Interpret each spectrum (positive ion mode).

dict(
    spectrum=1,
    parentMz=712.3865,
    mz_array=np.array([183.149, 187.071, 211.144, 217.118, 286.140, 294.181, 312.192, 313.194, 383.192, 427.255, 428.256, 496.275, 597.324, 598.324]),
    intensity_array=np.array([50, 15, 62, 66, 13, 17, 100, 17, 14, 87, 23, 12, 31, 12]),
    annotation=["C10H19N2O+", "", "C11H19N2O2+", "", "", "", "", "", "", "", "", "", "", ""]
)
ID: Best ion formula, uncertain: C32H54N7O11+. Elutes at 3.2 min.

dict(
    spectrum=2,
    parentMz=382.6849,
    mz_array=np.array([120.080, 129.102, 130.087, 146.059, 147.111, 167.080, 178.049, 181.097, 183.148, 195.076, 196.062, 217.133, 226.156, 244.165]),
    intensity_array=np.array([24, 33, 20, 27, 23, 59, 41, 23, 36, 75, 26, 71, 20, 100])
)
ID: Low-mass fragments fit 147.111 C6H15N2O2+. No formula scored well. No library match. Elutes at 2.5 min.

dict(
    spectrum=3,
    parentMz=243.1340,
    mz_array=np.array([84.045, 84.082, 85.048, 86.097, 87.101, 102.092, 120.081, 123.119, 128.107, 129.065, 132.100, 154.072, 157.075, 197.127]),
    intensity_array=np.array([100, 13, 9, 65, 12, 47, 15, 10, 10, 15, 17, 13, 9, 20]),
    annotation=["C4H6NO+ (loss of C7H13NO3)", "C5H10N+ (loss of C6H9NO4)", "", "C5H12N+ (loss of C6H7NO4)", "", "C5H12NO+ (loss of C6H7NO3)", "C8H10N+ (loss of C3H9NO4)", "", "C7H14NO+ (loss of C4H5NO3)", "C5H9N2O2+ (loss of C6H10O2)", "C6H14NO2+ (loss of C5H5NO2)", "", "C10H9N2+ (loss of CH10O4)", "C10H17N2O2+ (loss of CH2O2)"]
)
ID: Ion C11H19N2O4+, likely [M+H]+ of C11H18N2O4; structure open. Likely class: Carboxylic acids and derivatives. Elutes at 2.5 min.
Candidates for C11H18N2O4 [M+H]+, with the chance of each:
Pyroglutamylleucine, CC(C)CC(NC(=O)C1CCC(=O)N1)C(=O)O (0.15)
PyroglutamylIsoleucine, CCC(C)C(NC(=O)C1CCC(=O)N1)C(=O)O (0.03)
something else (0.82)

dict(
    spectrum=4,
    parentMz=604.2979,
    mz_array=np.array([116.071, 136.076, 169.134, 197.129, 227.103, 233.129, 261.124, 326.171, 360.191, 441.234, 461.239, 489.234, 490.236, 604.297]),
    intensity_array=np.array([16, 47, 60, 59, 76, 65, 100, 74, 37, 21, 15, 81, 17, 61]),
    annotation=["C5H10NO2+", "C8H10NO+", "C9H17N2O+", "C10H17N2O2+", "C10H15N2O4+", "C13H17N2O2+", "C14H17N2O3+", "", "", "", "", "C24H33N4O7+ (loss of C5H9NO2)", "", "precursor"]
)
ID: Likely beta-casochemotide-1, CC(C)C(NC(=O)C1CCCN1C(=O)C(N)Cc1ccc(O)cc1)C(=O)NC(CCC(=O)O)C(=O)N1CCCC1C(=O)O or a close isomer (C29H41N5O9, [M+H]+). Likely class: Polypeptides. Elutes at 2.9 min.
Candidates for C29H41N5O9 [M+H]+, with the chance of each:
beta-casochemotide-1, CC(C)C(NC(=O)C1CCCN1C(=O)C(N)Cc1ccc(O)cc1)C(=O)NC(CCC(=O)O)C(=O)N1CCCC1C(=O)O (0.74)
something else (0.26)

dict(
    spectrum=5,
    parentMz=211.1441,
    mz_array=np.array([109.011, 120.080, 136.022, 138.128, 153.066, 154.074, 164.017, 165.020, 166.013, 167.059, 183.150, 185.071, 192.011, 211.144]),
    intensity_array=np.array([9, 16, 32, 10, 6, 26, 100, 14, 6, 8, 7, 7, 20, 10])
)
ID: The ion is C11H19N2O2+. This scan alone may not settle the call. Some main peaks are unassigned, so the spectrum may be mixed. Elutes at 2.7 min.

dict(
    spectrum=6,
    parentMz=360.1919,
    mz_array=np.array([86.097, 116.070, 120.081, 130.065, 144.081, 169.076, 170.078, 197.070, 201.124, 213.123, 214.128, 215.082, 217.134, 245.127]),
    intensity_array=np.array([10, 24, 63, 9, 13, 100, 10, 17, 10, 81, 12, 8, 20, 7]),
    annotation=["C5H12N+", "C5H10NO2+", "C8H10N+", "C9H8N+", "C10H10N+", "C11H9N2+ (loss of C8H17NO4)", "", "C12H9N2O+ (loss of C7H17NO3)", "C9H17N2O3+ (loss of C10H9NO)", "C10H17N2O3+ (loss of C9H9NO)", "", "C12H11N2O2+ (loss of C7H15NO2)", "C13H17N2O+ (loss of C6H9NO3)", "C14H17N2O2+ (loss of C5H9NO2)"]
)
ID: Ion C19H26N3O4+, likely [M+H]+ of C19H25N3O4; structure open. Elutes at 3.1 min.
Candidates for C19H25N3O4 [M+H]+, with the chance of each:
Phe-Pro-Pro, NC(Cc1ccccc1)C(=O)N1CCCC1C(=O)N1CCCC1C(=O)O (0.44)
Pro-Phe-Pro, O=C(NC(Cc1ccccc1)C(=O)N1CCCC1C(=O)O)C1CCCN1 (0.10)
something else (0.46)

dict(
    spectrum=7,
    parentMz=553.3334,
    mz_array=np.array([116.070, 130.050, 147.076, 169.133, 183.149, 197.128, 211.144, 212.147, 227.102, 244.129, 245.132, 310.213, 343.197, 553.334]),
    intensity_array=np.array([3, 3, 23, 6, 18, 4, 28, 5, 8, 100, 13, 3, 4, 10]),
    annotation=["", "", "C5H11N2O3+", "C9H17N2O+", "C10H19N2O+", "C10H17N2O2+", "C11H19N2O2+", "", "", "C10H18N3O4+", "", "", "", "precursor"]
)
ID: Tentatively CC(C)CC(N)C(=O)N1CCCC1C(=O)NC(C(=O)N1CCCC1C(=O)NC(CCC(N)=O)C(=O)O)C(C)C or a related isomer (C26H44N6O7, [M+H]+). Elutes at 2.9 min.
Candidates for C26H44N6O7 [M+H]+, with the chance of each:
CC(C)CC(N)C(=O)N1CCCC1C(=O)NC(C(=O)N1CCCC1C(=O)NC(CCC(N)=O)C(=O)O)C(C)C (0.54)
CCC(C)C(N)C(=O)N1CCCC1C(=O)NC(C(=O)N1CCCC1C(=O)NC(CCC(N)=O)C(=O)O)C(C)C (in silico) (0.07)
something else (0.39)

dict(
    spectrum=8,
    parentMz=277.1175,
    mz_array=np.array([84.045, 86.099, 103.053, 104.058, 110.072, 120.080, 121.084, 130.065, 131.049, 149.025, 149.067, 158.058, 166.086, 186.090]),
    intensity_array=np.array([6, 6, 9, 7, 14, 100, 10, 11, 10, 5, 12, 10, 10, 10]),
    annotation=["C4H6NO+ (loss of C10H11NO3)", "", "C8H7+ (loss of C6H10N2O4)", "", "", "C8H10N+ (loss of C6H7NO4)", "", "C9H8N+ (loss of C5H9NO4)", "C9H7O+ (loss of C5H10N2O3)", "C8H5O3+ (loss of C6H12N2O)", "", "", "C9H12NO2+ (loss of C5H5NO2)", "C12H12NO+ (loss of C2H5NO3)"]
)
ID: Best ion formula, uncertain: C14H17N2O4+. Likely class: Carboxylic acids and derivatives. Elutes at 3.0 min.
Candidates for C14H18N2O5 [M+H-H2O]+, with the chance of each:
Glutamylphenylalanine, NC(CCC(=O)NC(Cc1ccccc1)C(=O)O)C(=O)O (0.25)
something else (0.75)

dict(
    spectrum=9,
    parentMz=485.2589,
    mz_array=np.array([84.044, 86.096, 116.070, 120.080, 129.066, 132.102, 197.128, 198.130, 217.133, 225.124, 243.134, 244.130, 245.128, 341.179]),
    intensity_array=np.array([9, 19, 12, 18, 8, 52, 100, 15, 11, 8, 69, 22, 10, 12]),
    annotation=["C4H6NO+", "C5H12N+", "C5H10NO2+", "C8H10N+", "C5H9N2O2+", "C6H14NO2+", "C10H17N2O2+", "", "C13H17N2O+", "C11H17N2O3+", "C11H19N2O4+", "C10H18N3O4+", "C14H17N2O2+", ""]
)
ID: Best ion formula, uncertain: C22H37N4O8+. This scan alone may not settle the call. Elutes at 2.5 min.

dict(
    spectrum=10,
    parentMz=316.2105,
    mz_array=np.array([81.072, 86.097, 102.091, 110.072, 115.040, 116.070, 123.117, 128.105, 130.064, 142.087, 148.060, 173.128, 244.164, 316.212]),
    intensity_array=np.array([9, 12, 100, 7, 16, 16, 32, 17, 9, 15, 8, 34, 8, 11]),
    annotation=["C6H9+", "C5H12N+", "C5H12NO+", "", "C5H7O3+", "C5H10NO2+", "C9H15+ (loss of C7H15NO5)", "", "C9H8N+ (loss of C7H22O5)", "C7H12NO2+ (loss of C9H18O3)", "C5H10NO4+ (loss of C11H20O)", "", "", "precursor"]
)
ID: Best ion formula, uncertain: C16H30NO5+. This scan alone may not settle the call. Elutes at 2.5 min.
Candidates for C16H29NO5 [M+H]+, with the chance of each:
COC(=O)CCC(=O)OCCN1C(C)(C)CC(O)CC1(C)C (0.31)
C=C(CC(=O)OC)OOCCN1C(C)(C)CC(O)CC1(C)C (0.06)
COC(=O)CCC(=O)OCCN1C(C)(C)CCC(O)C1(C)C (0.04)
something else (0.59)

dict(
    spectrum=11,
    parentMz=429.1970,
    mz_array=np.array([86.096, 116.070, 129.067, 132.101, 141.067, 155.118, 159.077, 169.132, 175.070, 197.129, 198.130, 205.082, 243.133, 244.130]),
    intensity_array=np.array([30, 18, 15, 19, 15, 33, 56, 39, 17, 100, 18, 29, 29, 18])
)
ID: Low-mass fragments fit 116.070 C5H10NO2+, 86.096 C5H12N+. Often a marker: 86.096 (leucine or isoleucine immonium); isomers are possible. No formula scored well. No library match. Elutes at 2.5 min.

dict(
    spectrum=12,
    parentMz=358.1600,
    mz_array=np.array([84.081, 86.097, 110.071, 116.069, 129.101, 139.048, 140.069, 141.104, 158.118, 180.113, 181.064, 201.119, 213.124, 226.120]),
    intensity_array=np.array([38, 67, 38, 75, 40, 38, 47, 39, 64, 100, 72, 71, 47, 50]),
    annotation=["C5H10N+", "C5H12N+", "C5H8N3+", "C5H10NO2+", "C6H13N2O+", "C6H7N2O2+", "C7H10NO2+", "C7H13N2O+", "C8H16NO2+", "C9H14N3O+ (loss of C6H10O6)", "C13H9O+ (loss of C2H15N3O6)", "", "C10H17N2O3+ (loss of C5H7NO4)", "C10H16N3O3+ (loss of C5H8O4)"]
)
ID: Best ion formula, uncertain: C15H24N3O7+. This scan alone may not settle the call. Elutes at 2.6 min.

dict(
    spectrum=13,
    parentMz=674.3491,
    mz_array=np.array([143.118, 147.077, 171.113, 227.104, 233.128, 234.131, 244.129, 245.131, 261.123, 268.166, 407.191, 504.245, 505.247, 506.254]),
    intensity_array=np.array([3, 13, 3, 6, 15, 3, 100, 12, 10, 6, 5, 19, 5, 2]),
    annotation=["", "C5H11N2O3+", "", "", "C13H17N2O2+", "", "", "", "C14H17N2O3+", "C13H22N3O3+", "", "", "", ""]
)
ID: Tentatively CC(N)C(=O)NC(C(=O)N1CCCC1C(=O)NC(Cc1ccc(O)cc1)C(=O)N1CCCC1C(=O)NC(CCC(N)=O)C(=O)O)C(C)C or a related isomer (C32H47N7O9, [M+H]+). Elutes at 2.8 min.
Candidates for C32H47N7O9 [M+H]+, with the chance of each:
CC(N)C(=O)NC(C(=O)N1CCCC1C(=O)NC(Cc1ccc(O)cc1)C(=O)N1CCCC1C(=O)NC(CCC(N)=O)C(=O)O)C(C)C (0.50)
something else (0.50)

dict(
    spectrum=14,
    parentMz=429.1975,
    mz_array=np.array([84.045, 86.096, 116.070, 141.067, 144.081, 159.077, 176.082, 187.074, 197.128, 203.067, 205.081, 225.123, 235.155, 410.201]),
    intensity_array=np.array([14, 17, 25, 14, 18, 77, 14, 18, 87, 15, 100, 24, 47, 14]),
    annotation=["C4H6NO+", "C5H12N+", "C5H10NO2+", "C6H9N2O2+", "C10H10N+", "C6H11N2O3+", "C9H10N3O+", "", "C10H17N2O2+", "C7H11N2O5+", "C7H13N2O5+", "C11H17N2O3+", "", ""]
)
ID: Best ion formula, uncertain: C18H29N4O8+. Elutes at 2.7 min.

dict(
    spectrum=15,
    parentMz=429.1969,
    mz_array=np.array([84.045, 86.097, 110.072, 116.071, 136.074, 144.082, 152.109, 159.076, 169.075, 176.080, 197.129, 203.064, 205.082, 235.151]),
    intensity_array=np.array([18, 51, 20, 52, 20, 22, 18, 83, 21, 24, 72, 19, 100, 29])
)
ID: Low-mass fragments fit 116.071 C5H10NO2+, 86.097 C5H12N+, 84.045 C4H6NO+. Often a marker: 86.097 (leucine or isoleucine immonium), 84.045 (glutamate or glutamine fragment); isomers are possible. No formula scored well. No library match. Elutes at 2.7 min.

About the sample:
Source given for the study: environmental samples
Acquired on: maXis
Preparation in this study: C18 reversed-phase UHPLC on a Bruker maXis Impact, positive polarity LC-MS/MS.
Study design: Bacteria isolated from several cave sites were profiled by untargeted LC-MS/MS metabolomics. Samples were run on multi-well plates together with blank and wash runs.
Setting: cave
Material: bacterial isolate
Data set: Cave Bacteria Metabolic Profiling
MassIVE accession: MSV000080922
